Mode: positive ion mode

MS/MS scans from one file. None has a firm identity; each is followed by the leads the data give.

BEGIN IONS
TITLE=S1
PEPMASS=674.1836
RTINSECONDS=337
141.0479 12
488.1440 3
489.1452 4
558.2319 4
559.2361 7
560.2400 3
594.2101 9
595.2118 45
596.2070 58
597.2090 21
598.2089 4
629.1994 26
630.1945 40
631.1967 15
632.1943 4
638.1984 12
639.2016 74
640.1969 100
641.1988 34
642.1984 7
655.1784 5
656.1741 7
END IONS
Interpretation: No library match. No formula scored well. Precursor loses H2S to 640.1969, CO2 to 630.1945.

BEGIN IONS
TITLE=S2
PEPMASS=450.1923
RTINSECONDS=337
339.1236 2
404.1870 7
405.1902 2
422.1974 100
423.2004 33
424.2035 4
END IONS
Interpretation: Best ion formula, uncertain: C27H24N5O2+. Confidence 0.51.
Peak assignments: 404.1870 = C26H22N5+ (loss of CH2O2); 422.1974 = C26H24N5O+ (loss of CO)

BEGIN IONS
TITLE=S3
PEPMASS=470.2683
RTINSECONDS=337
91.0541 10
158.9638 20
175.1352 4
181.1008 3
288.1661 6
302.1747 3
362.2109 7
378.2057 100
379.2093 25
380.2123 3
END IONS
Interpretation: Best ion formula, uncertain: C31H36NO3+. Confidence 0.61.
Peak assignments: 91.0541 = C7H7+; 362.2109 = C24H28NO2+; 378.2057 = C24H28NO3+ (loss of C7H8)
Chance of each structure for C31H36NO3 [M]+: COc1cc2c(cc1OC)C(=O)C(CC1CC[N+](Cc3ccccc3)(Cc3ccccc3)CC1)C2 (30%); none of these (70%)
